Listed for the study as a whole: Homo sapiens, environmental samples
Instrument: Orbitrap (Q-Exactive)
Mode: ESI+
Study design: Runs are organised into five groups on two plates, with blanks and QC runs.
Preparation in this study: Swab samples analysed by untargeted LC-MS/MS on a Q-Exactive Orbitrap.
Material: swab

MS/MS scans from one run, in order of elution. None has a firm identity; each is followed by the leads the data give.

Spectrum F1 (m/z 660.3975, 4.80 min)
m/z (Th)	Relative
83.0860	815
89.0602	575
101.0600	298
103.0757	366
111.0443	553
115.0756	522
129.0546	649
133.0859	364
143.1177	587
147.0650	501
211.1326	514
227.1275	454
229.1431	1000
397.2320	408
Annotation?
Low-mass fragments fit 143.1177 C7H15N2O+, 129.0546 C6H9O3+, 115.0756 C6H11O2+, 111.0443 C6H7O2+, 103.0757 C5H11O2+, 101.0600 C5H9O2+, 89.0602 C4H9O2+, 83.0860 C6H11+.

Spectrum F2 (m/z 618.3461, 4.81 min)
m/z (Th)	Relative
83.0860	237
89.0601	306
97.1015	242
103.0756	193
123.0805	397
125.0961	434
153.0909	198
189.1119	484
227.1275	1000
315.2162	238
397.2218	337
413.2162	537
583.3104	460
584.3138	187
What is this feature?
Mass differences fit H2O + NH3 to 583.3104. Low-mass fragments fit 125.0961 C8H13O+, 123.0805 C8H11O+, 103.0756 C5H11O2+, 97.1015 C7H13+, 89.0601 C4H9O2+, 83.0860 C6H11+.

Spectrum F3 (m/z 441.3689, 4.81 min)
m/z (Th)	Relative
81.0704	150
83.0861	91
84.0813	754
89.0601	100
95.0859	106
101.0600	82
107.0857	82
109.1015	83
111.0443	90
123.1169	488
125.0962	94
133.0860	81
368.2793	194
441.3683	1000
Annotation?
Low-mass fragments fit 125.0962 C8H13O+, 123.1169 C9H15+, 111.0443 C6H7O2+, 109.1015 C8H13+, 107.0857 C8H11+, 101.0600 C5H9O2+, 95.0859 C7H11+, 89.0601 C4H9O2+, 84.0813 C5H10N+, 83.0861 C6H11+, 81.0704 C6H9+.

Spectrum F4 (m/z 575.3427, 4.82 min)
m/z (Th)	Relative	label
83.0860	181	C6H11+
97.1015	651	C7H13+
107.0858	198	C8H11+
125.0961	971	C8H13O+
153.0908	158	C9H13O2+
171.1013	250	C9H15O3+
189.1119	1000	C9H17O4+
227.1275	892	C12H19O4+
245.1379	238	C12H21O5+
369.2266	420	C20H33O6+
387.2372	513	C20H35O7+
415.2320	262
539.3207	223	C29H47O9+ loss of 2 H2O
557.3315	164	C29H49O10+ loss of H2O
Which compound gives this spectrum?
Best ion formula, uncertain: C29H51O11+.

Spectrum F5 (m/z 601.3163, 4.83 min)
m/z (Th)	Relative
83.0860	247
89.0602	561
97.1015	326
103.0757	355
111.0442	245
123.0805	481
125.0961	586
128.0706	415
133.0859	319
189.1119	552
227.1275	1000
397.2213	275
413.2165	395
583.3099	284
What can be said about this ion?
Low-mass fragments fit 128.0706 C6H10NO2+, 125.0961 C8H13O+, 123.0805 C8H11O+, 111.0442 C6H7O2+, 103.0757 C5H11O2+, 97.1015 C7H13+, 89.0602 C4H9O2+, 83.0860 C6H11+.

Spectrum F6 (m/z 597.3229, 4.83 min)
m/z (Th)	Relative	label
87.0445	43	C4H7O2+
89.0602	124	C4H9O2+
97.1015	61	C7H13+
103.0757	85	C5H11O2+
125.0961	92	C8H13O+
133.0859	75
183.0993	59	C8H16NaO3+
189.1119	53	C9H17O4+
211.0938	120	C9H16NaO4+
227.1274	108	C12H19O4+
409.2192	201	C20H34NaO7+
410.2228	51
437.2137	79
597.3259	1000	precursor
What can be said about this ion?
Best ion formula, uncertain: C29H50NaO11+.

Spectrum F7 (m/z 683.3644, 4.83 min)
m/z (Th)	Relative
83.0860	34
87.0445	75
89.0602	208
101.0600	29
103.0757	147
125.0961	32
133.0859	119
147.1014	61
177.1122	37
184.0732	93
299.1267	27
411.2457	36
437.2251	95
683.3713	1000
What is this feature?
Low-mass fragments fit 147.1014 C7H15O3+, 125.0961 C8H13O+, 103.0757 C5H11O2+, 101.0600 C5H9O2+, 89.0602 C4H9O2+, 87.0445 C4H7O2+, 83.0860 C6H11+.

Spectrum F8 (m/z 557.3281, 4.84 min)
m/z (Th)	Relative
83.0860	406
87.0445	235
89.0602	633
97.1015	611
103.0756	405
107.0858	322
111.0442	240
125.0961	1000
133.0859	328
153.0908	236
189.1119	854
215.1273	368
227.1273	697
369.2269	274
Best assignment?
Low-mass fragments fit 125.0961 C8H13O+, 111.0442 C6H7O2+, 107.0858 C8H11+, 103.0756 C5H11O2+, 97.1015 C7H13+, 89.0602 C4H9O2+, 87.0445 C4H7O2+, 83.0860 C6H11+.

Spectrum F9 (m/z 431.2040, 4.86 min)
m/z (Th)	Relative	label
83.0496	30
105.0702	28
107.0858	119	C8H11+
111.0443	49	C6H7O2+
119.0857	911	C9H11+
120.0890	53
129.0547	84	C6H9O3+
133.0648	1000	C9H9O+
134.0681	111
135.0804	331	C9H11O+
147.0650	52	C6H11O4+
151.0753	57	C9H11O2+
279.1225	41	C15H19O5+
415.2090	26
Identity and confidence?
Best ion formula, uncertain: C24H31O7+. (p = 0.58)

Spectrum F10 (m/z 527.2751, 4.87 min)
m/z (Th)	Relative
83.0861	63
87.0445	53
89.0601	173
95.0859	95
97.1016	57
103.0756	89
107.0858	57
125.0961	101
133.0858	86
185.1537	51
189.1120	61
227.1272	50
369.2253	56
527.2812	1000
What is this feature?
Low-mass fragments fit 125.0961 C8H13O+, 107.0858 C8H11+, 103.0756 C5H11O2+, 97.1016 C7H13+, 95.0859 C7H11+, 89.0601 C4H9O2+, 87.0445 C4H7O2+, 83.0861 C6H11+.

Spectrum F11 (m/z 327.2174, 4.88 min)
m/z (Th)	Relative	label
81.0704	350	C6H9+
83.0497	260	C5H7O+
83.0860	364	C6H11+
93.0703	315	C7H9+
95.0860	353	C7H11+
99.0444	313	C5H7O2+
101.0601	892	C5H9O2+
107.0858	312	C8H11+
109.1014	267	C8H13+
111.0443	1000	C6H7O2+
129.0547	661	C6H9O3+
147.0650	328	C6H11O4+
163.1480	392	C12H19+
181.1585	293	C12H21O+
Which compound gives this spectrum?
Best ion formula, uncertain: C18H31O5+. (p = 0.85)

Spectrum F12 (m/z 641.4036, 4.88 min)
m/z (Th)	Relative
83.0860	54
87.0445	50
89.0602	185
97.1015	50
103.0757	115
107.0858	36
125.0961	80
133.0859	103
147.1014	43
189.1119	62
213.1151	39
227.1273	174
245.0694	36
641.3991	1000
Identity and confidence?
Low-mass fragments fit 147.1014 C7H15O3+, 125.0961 C8H13O+, 107.0858 C8H11+, 103.0757 C5H11O2+, 97.1015 C7H13+, 89.0602 C4H9O2+, 87.0445 C4H7O2+, 83.0860 C6H11+.

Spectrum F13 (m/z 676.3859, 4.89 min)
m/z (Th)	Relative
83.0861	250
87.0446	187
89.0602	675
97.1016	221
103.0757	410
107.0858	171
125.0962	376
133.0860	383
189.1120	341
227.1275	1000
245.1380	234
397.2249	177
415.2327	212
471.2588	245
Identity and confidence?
Low-mass fragments fit 125.0962 C8H13O+, 107.0858 C8H11+, 103.0757 C5H11O2+, 97.1016 C7H13+, 89.0602 C4H9O2+, 87.0446 C4H7O2+, 83.0861 C6H11+.

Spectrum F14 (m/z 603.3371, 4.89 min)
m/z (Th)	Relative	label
83.0860	116	C6H11+
97.1015	384	C7H13+
125.0962	612	C8H13O+
153.0908	230	C9H13O2+
171.1014	165	C9H15O3+
189.1119	598	C9H17O4+
227.1275	1000	C12H19O4+
228.1309	150
245.1380	120	C12H21O5+
397.2217	453	C21H33O7+
398.2249	129
415.2321	479	C21H35O8+
416.2354	125
567.3156	134	C30H47O10+ loss of 2 H2O
Annotation?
Best ion formula, uncertain: C30H51O12+.

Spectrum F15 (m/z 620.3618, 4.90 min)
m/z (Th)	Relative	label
83.0860	132	C6H11+
97.1015	295	C7H13+
125.0961	497	C8H13O+
153.0908	164	C9H13O2+
171.1013	170	C9H15O3+
189.1119	547	C9H17O4+
227.1275	1000	C12H19O4+
228.1308	151
397.2217	507	C21H33O7+
398.2251	132
415.2321	584	C21H35O8+
416.2353	168
567.3157	187	C30H47O10+ loss of 2 H2O + NH3
585.3259	157
What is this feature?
Best ion formula, uncertain: C30H54NO12+.

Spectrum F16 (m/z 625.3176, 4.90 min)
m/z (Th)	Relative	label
83.0861	35	C6H11+
87.0445	40	C4H7O2+
89.0602	131	C4H9O2+
97.1016	67	C7H13+
103.0757	91	C5H11O2+
125.0962	105	C8H13O+
133.0860	73
147.1016	32	C7H15O3+
189.1120	70	C9H17O4+
211.0939	283	C9H16NaO4+
227.1275	144	C12H19O4+
437.2141	290	C21H34NaO8+
438.2174	76
625.3188	1000	precursor
Identity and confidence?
Best ion formula, uncertain: C30H50NaO12+.

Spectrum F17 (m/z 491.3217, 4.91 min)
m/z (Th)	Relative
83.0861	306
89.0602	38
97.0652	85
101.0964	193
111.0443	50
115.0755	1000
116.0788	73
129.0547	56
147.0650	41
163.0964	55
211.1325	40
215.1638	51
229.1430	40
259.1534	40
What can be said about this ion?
Low-mass fragments fit 129.0547 C6H9O3+, 115.0755 C6H11O2+, 111.0443 C6H7O2+, 101.0964 C6H13O+, 97.0652 C6H9O+, 83.0861 C6H11+.

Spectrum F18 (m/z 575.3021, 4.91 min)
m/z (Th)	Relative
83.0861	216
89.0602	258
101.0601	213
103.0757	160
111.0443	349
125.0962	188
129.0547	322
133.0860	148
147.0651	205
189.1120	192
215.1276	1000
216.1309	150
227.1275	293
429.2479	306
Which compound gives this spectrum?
Low-mass fragments fit 129.0547 C6H9O3+, 125.0962 C8H13O+, 111.0443 C6H7O2+, 103.0757 C5H11O2+, 101.0601 C5H9O2+, 89.0602 C4H9O2+, 83.0861 C6H11+.

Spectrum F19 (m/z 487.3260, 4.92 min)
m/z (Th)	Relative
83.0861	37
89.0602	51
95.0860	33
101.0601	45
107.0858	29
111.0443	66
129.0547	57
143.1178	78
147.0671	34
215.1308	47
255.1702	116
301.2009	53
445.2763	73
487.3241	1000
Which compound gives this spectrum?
Low-mass fragments fit 147.0671 C7H7N4+, 143.1178 C7H15N2O+, 129.0547 C6H9O3+, 111.0443 C6H7O2+, 107.0858 C8H11+, 101.0601 C5H9O2+, 95.0860 C7H11+, 89.0602 C4H9O2+, 83.0861 C6H11+.

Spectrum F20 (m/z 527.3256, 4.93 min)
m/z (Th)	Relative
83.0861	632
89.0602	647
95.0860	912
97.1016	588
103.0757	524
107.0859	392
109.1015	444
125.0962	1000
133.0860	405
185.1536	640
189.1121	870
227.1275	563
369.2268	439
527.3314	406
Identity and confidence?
Low-mass fragments fit 125.0962 C8H13O+, 109.1015 C8H13+, 107.0859 C8H11+, 103.0757 C5H11O2+, 97.1016 C7H13+, 95.0860 C7H11+, 89.0602 C4H9O2+, 83.0861 C6H11+.

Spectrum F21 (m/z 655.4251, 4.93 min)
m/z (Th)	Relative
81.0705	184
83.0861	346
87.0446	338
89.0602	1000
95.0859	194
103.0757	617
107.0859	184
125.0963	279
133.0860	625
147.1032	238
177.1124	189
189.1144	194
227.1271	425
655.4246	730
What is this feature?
Ranked ion formulas (unconfirmed): C32H63O13+ (score 0.59, explains 81%). The first would be C32H62O13 as [M+H]+. Under C32H63O13+: fragments: 125.0963 C8H13O+, 107.0859 C8H11+, 103.0757 C5H11O2+, 95.0859 C7H11+, 89.0602 C4H9O2+, 87.0446 C4H7O2+, 83.0861 C6H11+, 81.0705 C6H9+.

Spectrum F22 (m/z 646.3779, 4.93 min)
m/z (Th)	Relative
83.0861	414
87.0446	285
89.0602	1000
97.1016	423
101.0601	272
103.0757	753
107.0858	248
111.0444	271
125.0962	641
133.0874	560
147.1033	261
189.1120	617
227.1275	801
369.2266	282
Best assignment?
Low-mass fragments fit 125.0962 C8H13O+, 111.0444 C6H7O2+, 107.0858 C8H11+, 103.0757 C5H11O2+, 101.0601 C5H9O2+, 97.1016 C7H13+, 89.0602 C4H9O2+, 87.0446 C4H7O2+, 83.0861 C6H11+. Ranked ion formulas (unconfirmed): C32H56NO12+ (score 0.26, explains 90%).

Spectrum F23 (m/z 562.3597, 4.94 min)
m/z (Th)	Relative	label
83.0861	1000	C6H11+
89.0602	959	C4H9O2+
95.0860	605	C7H11+
97.1016	483	C7H13+
101.0601	467	C5H9O2+
103.0757	550	C5H11O2+
111.0443	979	C6H7O2+
125.0962	745	C8H13O+
129.0547	737	C6H9O3+
133.0859	484
189.1120	619	C9H17O4+
227.1275	683	C12H19O4+
229.1432	534	C12H21O4+
385.2213	460
Which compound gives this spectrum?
Ion C28H52NO10+, likely [M+NH4]+ of C28H48O10; structure open. A better scan would help confirm this. (p = 0.77)

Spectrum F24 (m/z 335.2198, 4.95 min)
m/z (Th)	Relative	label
81.0704	80	C6H9+
83.0862	48	C6H11+
93.0704	61	C7H9+
95.0860	86	C7H11+
99.0808	47	C6H11O+
105.0703	45	C8H9+
107.0857	64	C8H11+
109.0651	43	C7H9O+
109.1015	44	C8H13+
119.0856	45	C9H11+
121.1028	48
123.0807	46	C8H11O+
294.2426	67
335.2190	1000	precursor
Annotation?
Tentatively the lipid FA 18:2;O2 (C18H32O4, [M+Na]+). (p = 0.53)

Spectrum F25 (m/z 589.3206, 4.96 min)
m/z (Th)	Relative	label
83.0496	85	C5H7O+
83.0860	315	C6H11+
101.0600	342	C5H9O2+
111.0443	840	C6H7O2+
129.0546	728	C6H9O3+
147.0650	297	C6H11O4+
211.1327	278	C12H19O3+
215.1276	1000	C11H19O4+
216.1310	131
227.1274	110	C12H19O4+
229.1432	344	C12H21O4+
443.2635	691	C23H39O8+
444.2667	214
571.3100	95
Best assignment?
Best ion formula, uncertain: C29H49O12+.

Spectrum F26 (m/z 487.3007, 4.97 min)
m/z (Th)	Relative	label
101.0601	182	C5H9O2+
111.0443	331	C6H7O2+
126.0913	74	C7H12NO+
129.0547	320	C6H9O3+
143.1178	383	C7H15N2O+
147.0651	209	C6H11O4+
215.1276	398	C11H19O4+
255.1700	1000	C13H23N2O3+
256.1733	156
301.2006	417	C16H29O5+
302.2040	88
469.2897	221
470.2927	78
487.3008	860	precursor
Identity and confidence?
Best ion formula, uncertain: C24H43N2O8+. Another ion of the same compound would help confirm this. (p = 0.66)

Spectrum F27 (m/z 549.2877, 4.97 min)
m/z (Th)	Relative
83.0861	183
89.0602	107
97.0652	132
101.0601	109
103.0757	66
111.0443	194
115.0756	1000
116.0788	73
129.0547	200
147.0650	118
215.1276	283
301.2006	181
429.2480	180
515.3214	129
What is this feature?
Ranked ion formulas (unconfirmed): C30H45O7S+ (score 0.82, explains 85%). The first would be C30H44O7S as [M+H]+. Under C30H45O7S+: assigned ions: 429.2480 C26H37O3S+, 301.2006 C16H29O5+, 215.1276 C11H19O4+, 147.0650 C6H11O4+, 129.0547 C6H9O3+, 115.0756 C6H11O2+, 111.0443 C6H7O2+, 103.0757 C5H11O2+, 101.0601 C5H9O2+, 97.0652 C6H9O+, 83.0861 C6H11+.

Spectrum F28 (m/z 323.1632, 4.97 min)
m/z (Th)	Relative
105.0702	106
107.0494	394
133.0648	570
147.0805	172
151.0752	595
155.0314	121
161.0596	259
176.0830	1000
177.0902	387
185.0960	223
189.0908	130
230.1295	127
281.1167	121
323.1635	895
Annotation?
Mass differences fit C3H6 to 281.1167. Low-mass fragments fit 107.0494 C7H7O+, 105.0702 C8H9+. Ranked ion formulas (unconfirmed): C16H24ClN4O+ (score 0.13, explains 90%).

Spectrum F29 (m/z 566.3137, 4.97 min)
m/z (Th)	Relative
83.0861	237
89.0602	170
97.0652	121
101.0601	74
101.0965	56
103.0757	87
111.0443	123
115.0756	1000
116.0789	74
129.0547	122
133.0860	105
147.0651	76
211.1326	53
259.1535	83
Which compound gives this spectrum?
Low-mass fragments fit 129.0547 C6H9O3+, 115.0756 C6H11O2+, 111.0443 C6H7O2+, 103.0757 C5H11O2+, 101.0965 C6H13O+, 101.0601 C5H9O2+, 97.0652 C6H9O+, 89.0602 C4H9O2+, 83.0861 C6H11+.
